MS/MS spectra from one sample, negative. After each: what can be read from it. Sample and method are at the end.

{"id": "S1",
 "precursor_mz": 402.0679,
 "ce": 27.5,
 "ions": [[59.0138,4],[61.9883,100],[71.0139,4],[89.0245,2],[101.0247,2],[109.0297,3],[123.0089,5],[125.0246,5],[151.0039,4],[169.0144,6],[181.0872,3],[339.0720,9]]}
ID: Tentative formulas, best first: C15H16NO12- (score 0.83, explains 100%). Assuming C15H16NO12-: main product ions: 169.0144 C7H5O5-, 125.0246 C6H5O3-, 59.0138 C2H3O2-. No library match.

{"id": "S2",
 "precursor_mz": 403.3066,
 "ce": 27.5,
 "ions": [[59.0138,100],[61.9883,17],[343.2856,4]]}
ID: Ion formula probably C22H43O6-.
Peak formulas, by exact mass: 59.0138 C2H3O2-

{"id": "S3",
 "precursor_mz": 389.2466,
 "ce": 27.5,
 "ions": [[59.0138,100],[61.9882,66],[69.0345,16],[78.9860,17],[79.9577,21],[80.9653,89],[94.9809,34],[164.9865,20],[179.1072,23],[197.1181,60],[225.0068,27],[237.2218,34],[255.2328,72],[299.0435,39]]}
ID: Small ions: 69.0345 C4H5O-, 59.0138 C2H3O2-. Tentative formulas, best first: C19H37N2O4S- (score 0.35, explains 68%). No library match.

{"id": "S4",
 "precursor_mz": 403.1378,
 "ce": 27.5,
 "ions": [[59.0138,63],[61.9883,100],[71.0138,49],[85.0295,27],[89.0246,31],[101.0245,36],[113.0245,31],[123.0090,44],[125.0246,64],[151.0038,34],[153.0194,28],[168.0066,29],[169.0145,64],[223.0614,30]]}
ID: Small ions: 125.0246 C6H5O3-, 113.0245 C5H5O3-, 101.0245 C4H5O3-, 89.0246 C3H5O3-, 85.0295 C4H5O2-, 71.0138 C3H3O2-, 59.0138 C2H3O2-. No formula scored well. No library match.

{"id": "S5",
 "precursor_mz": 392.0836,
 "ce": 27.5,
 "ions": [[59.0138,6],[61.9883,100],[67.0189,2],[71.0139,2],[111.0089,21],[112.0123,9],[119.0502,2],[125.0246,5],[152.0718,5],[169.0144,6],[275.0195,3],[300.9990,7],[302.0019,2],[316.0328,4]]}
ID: Small ions: 152.0718 C8H10NO2-, 125.0246 C6H5O3-, 111.0089 C5H3O3-, 59.0138 C2H3O2-. No formula scored well. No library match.

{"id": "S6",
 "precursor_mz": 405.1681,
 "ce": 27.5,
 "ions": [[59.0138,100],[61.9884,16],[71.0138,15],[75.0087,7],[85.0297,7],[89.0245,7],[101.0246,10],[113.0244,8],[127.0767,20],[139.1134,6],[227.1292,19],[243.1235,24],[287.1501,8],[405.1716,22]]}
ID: Tentative formulas, best first: C18H30O8P- (score 0.72, explains 91%). Assuming C18H30O8P-: peaks explained: 243.1235 C12H19O5-, 227.1292 C12H19O4-, 139.1134 C9H15O-, 127.0767 C7H11O2-, 113.0244 C5H5O3-, 101.0246 C4H5O3-, 89.0245 C3H5O3-, 85.0297 C4H5O2-, 75.0087 C2H3O3-, 71.0138 C3H3O2-, 59.0138 C2H3O2-. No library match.

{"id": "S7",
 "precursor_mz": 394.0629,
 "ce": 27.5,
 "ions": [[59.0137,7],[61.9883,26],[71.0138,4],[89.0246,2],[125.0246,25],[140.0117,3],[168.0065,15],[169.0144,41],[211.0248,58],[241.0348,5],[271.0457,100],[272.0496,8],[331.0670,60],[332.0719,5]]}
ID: Tentative formulas, best first: C13H16NO13- (score 0.69, explains 88%). Assuming C13H16NO13-: fragment formulas: 271.0457 C11H11O8-, 241.0348 C10H9O7-, 211.0248 C9H7O6-, 169.0144 C7H5O5-, 125.0246 C6H5O3-, 59.0137 C2H3O2-. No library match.

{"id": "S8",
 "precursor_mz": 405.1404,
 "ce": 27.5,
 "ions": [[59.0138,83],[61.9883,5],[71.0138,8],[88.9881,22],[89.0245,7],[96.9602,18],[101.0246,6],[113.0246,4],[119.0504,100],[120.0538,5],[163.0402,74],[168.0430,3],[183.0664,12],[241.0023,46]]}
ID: Small ions: 101.0246 C4H5O3-, 89.0245 C3H5O3-, 71.0138 C3H3O2-, 59.0138 C2H3O2-. No formula scored well. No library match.

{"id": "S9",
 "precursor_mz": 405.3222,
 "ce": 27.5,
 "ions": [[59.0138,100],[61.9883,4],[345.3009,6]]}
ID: Ion formula probably C22H45O6-.
Peak formulas, by exact mass: 59.0138 C2H3O2-; 345.3009 C20H41O4- loss of C2H4O2

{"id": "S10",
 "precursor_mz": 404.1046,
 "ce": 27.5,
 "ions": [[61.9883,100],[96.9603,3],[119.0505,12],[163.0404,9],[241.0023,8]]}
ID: Tentative formulas, best first: C13H26NO9S2- (score 0.90, explains 100%). Assuming C13H26NO9S2-: fragments: 241.0023 C6H9O8S-, 163.0404 C9H7O3-, 119.0505 C8H7O-. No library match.

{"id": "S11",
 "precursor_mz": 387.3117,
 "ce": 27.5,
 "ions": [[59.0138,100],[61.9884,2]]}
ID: Ion formula probably C22H43O5-.
Peak formulas, by exact mass: 59.0138 C2H3O2-

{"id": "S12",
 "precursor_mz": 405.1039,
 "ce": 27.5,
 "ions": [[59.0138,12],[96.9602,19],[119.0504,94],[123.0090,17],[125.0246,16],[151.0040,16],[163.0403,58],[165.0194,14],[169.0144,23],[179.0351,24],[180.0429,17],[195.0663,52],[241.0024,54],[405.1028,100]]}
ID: Ion formula probably C16H21O12-.
Peak formulas, by exact mass: 59.0138 C2H3O2-; 119.0504 C8H7O-; 125.0246 C6H5O3-; 163.0403 C9H7O3-; 165.0194 C8H5O4-; 169.0144 C7H5O5-; 179.0351 C9H7O4-; 180.0429 C9H8O4-•; 195.0663 C10H11O4-; 405.1028 precursor

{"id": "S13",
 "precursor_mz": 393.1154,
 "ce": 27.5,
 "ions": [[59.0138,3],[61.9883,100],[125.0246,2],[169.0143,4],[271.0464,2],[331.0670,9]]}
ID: Tentative formulas, best first: C14H21N2O11- (score 0.38, explains 92%). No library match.

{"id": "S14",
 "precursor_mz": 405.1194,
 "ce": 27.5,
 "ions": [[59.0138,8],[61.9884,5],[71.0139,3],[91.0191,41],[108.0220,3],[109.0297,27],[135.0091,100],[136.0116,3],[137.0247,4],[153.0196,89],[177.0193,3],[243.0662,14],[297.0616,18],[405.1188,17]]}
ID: Tentatively O=C(OCc1ccccc1)c1ccc(OC2OC(CO)C(O)C(O)C2O)cc1O or a related isomer (C20H22O9, [M-H]-).
Peak formulas, by exact mass: 59.0138 C2H3O2-; 109.0297 C6H5O2-; 137.0247 C7H5O3-; 153.0196 C7H5O4-; 243.0662 C14H11O4-; 297.0616 C13H13O8-; 405.1188 precursor
Possible structures for C20H22O9 [M-H]- (probability): O=C(OCc1ccccc1)c1c(O)cccc1OC1OC(CO)C(O)C(O)C1O 30%; O=C(OCc1ccccc1)c1ccc(OC2OC(CO)C(O)C(O)C2O)cc1O 3%; trichocarpin, O=C(OCc1ccccc1)c1cc(O)ccc1OC1OC(CO)C(O)C(O)C1O 3%; something else 64%

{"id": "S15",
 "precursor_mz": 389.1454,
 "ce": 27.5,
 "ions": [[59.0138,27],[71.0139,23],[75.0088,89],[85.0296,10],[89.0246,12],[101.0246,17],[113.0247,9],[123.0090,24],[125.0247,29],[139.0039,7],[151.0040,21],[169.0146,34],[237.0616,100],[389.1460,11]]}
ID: C17H25O10-; most likely C17H26O10 as [M-H]-. No structure assigned.
Peak formulas, by exact mass: 59.0138 C2H3O2-; 71.0139 C3H3O2-; 75.0088 C2H3O3-; 85.0296 C4H5O2-; 89.0246 C3H5O3-; 101.0246 C4H5O3-; 113.0247 C5H5O3-; 125.0247 C6H5O3-; 169.0146 C7H5O5-; 237.0616 C8H13O8-; 389.1460 precursor

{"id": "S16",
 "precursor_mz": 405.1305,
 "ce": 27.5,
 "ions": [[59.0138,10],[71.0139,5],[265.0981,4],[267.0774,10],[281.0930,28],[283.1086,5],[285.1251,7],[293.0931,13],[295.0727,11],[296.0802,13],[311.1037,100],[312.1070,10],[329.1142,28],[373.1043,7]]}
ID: Ion formula probably C19H21N2O8-.
Peak formulas, by exact mass: 59.0138 C2H3O2-; 71.0139 C3H3O2-; 265.0981 C16H13N2O2-; 267.0774 C15H11N2O3-; 281.0930 C16H13N2O3-; 283.1086 C16H15N2O3-; 285.1251 C16H17N2O3-; 293.0931 C17H13N2O3-; 295.0727 C16H11N2O4-; 296.0802 C16H12N2O4-•; 311.1037 C17H15N2O4- loss of C2H6O4; 329.1142 C17H17N2O5- loss of C2H4O3; 373.1043 C18H17N2O7- loss of CH4O

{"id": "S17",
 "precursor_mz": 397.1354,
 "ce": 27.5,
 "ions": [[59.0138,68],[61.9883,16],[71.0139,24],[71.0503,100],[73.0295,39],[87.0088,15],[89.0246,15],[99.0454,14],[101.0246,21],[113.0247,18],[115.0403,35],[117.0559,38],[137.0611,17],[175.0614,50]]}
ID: Ion formula probably C15H25O12-.
Peak formulas, by exact mass: 59.0138 C2H3O2-; 71.0139 C3H3O2-; 71.0503 C4H7O-; 73.0295 C3H5O2-; 87.0088 C3H3O3-; 89.0246 C3H5O3-; 99.0454 C5H7O2-; 101.0246 C4H5O3-; 113.0247 C5H5O3-; 115.0403 C5H7O3-; 117.0559 C5H9O3-; 137.0611 C8H9O2-; 175.0614 C7H11O5-

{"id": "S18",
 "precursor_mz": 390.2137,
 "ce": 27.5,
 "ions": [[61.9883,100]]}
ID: The ion is C18H32NO8-.

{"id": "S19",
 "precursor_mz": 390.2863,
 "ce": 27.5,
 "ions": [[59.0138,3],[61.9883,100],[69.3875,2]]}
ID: Ion formula probably C20H40NO6-.

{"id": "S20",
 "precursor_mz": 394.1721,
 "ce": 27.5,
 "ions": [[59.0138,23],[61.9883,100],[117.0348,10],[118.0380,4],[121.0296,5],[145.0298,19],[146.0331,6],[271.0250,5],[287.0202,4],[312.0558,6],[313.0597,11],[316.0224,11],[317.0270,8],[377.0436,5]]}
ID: Small ions: 59.0138 C2H3O2-. Tentative formulas, best first: C16H28NO10- (score 0.28, explains 51%). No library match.

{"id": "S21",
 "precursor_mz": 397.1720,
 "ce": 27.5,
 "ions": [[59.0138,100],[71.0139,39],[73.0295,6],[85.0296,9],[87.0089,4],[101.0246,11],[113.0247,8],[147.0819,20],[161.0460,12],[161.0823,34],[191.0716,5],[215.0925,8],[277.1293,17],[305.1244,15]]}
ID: Tentative formulas, best first: C16H29O11- (score 0.55, explains 98%); C17H25N4O7- (score 0.12, explains 94%). Assuming C16H29O11-: main product ions: 305.1244 C13H21O8-, 277.1293 C12H21O7-, 215.0925 C10H15O5-, 191.0716 C11H11O3-, 161.0823 C7H13O4-, 161.0460 C6H9O5-, 147.0819 C10H11O-, 113.0247 C5H5O3-, 101.0246 C4H5O3-, 87.0089 C3H3O3-, 85.0296 C4H5O2-, 73.0295 C3H5O2-, 71.0139 C3H3O2-, 59.0138 C2H3O2-. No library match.

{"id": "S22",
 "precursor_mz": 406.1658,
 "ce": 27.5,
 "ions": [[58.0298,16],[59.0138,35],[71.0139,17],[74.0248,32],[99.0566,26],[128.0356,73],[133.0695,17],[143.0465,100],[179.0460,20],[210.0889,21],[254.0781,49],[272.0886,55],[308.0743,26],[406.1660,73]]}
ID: Tentatively CCCCCC(O)SCC(NC(=O)CCC(N)C(=O)O)C(=O)NCC(=O)O or a related isomer (C16H29N3O7S, [M-H]-). Likely class: Carboxylic acids and derivatives.
Peak formulas, by exact mass: 58.0298 C2H4NO-; 59.0138 C2H3O2-; 71.0139 C3H3O2-; 74.0248 C2H4NO2-; 99.0566 C4H7N2O-; 128.0356 C5H6NO3-; 133.0695 C6H13OS-; 143.0465 C5H7N2O3-; 179.0460 C8H7N2O3-; 210.0889 C9H12N3O3-; 254.0781 C10H12N3O5-; 272.0886 C10H14N3O6-; 406.1660 precursor

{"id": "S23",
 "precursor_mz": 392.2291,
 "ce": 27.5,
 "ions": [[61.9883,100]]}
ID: Ion formula probably C18H34NO8-.

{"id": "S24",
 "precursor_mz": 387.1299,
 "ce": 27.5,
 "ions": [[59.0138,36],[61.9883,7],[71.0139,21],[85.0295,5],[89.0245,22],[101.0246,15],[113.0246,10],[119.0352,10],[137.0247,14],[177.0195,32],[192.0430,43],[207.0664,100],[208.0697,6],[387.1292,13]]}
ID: Tentatively COc1cc(C(=O)CCOC2OC(CO)C(O)C(O)C2O)cc(OC)c1O or a related isomer (C17H24O10, [M-H]-).
Peak formulas, by exact mass: 59.0138 C2H3O2-; 71.0139 C3H3O2-; 85.0295 C4H5O2-; 89.0245 C3H5O3-; 101.0246 C4H5O3-; 113.0246 C5H5O3-; 119.0352 C4H7O4-; 137.0247 C7H5O3-; 177.0195 C9H5O4-; 192.0430 C10H8O4-•; 207.0664 C11H11O4-; 387.1292 precursor
Possible structures for C17H24O10 [M-H]- (probability): COc1cc(C(=O)CCOC2OC(CO)C(O)C(O)C2O)cc(OC)c1O 20%; something else 80%

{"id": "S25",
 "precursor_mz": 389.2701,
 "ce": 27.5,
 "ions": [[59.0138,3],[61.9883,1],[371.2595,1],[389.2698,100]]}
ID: Ion formula probably C24H37O4-.
Peak formulas, by exact mass: 59.0138 C2H3O2-; 371.2595 C24H35O3- loss of H2O; 389.2698 precursor

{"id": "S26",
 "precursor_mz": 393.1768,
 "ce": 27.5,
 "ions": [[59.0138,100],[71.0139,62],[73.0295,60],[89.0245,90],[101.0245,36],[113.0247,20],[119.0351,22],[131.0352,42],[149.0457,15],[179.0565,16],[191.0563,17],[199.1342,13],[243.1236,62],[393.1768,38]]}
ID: C17H29O10-; most likely C17H30O10 as [M-H]-. No structure assigned. Likely class: Fatty Acyls.
Peak formulas, by exact mass: 59.0138 C2H3O2-; 71.0139 C3H3O2-; 73.0295 C3H5O2-; 89.0245 C3H5O3-; 101.0245 C4H5O3-; 113.0247 C5H5O3-; 119.0351 C4H7O4-; 131.0352 C5H7O4-; 149.0457 C5H9O5-; 179.0565 C6H11O6-; 191.0563 C7H11O6-; 199.1342 C11H19O3-; 243.1236 C12H19O5-; 393.1768 precursor
Possible structures for C17H30O10 [M-H]- (probability): CCC=CCCOC1OC(COC2OCC(O)(CO)C2O)C(O)C(O)C1O 23%; something else 77%

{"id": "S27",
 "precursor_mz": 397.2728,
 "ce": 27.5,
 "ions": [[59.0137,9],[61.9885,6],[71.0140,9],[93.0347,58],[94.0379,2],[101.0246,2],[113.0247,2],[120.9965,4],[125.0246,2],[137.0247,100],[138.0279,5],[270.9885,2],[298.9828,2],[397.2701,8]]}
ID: Small ions: 93.0347 C6H5O-, 71.0140 C3H3O2-, 59.0137 C2H3O2-. Tentative formulas, best first: C19H42O6P- (score 0.34, explains 71%). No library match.

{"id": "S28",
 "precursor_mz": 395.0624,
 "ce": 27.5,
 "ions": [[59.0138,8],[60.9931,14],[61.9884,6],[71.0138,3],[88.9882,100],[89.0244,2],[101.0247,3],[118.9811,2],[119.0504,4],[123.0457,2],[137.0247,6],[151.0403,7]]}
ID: Tentative formulas, best first: C17H15O11- (score 0.64, explains 88%); C18H11N4O7- (score 0.21, explains 93%). Top candidate: [M-H]- of C17H16O11. Assuming C17H15O11-: assigned ions: 151.0403 C8H7O3-, 137.0247 C7H5O3-, 88.9882 C2HO4-, 60.9931 CHO3-, 59.0138 C2H3O2-. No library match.

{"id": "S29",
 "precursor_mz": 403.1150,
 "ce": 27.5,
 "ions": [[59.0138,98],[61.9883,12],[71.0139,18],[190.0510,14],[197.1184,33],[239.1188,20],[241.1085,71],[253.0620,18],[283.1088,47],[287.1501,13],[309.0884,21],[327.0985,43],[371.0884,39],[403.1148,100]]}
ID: Ion formula probably C19H19N2O8-.
Peak formulas, by exact mass: 59.0138 C2H3O2-; 71.0139 C3H3O2-; 190.0510 C10H8NO3-; 239.1188 C15H15N2O-; 253.0620 C14H9N2O3-; 283.1088 C16H15N2O3-; 309.0884 C17H13N2O4- loss of C2H6O4; 327.0985 C17H15N2O5- loss of C2H4O3; 371.0884 C18H15N2O7- loss of CH4O; 403.1148 precursor

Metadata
Species named by the depositors: Quercus aliena var. acutiserrata
Instrument: Q Exactive
Project: Reference metabolome of Quercus aliena var. acutiserrata, several tissues, redundant spectra removed
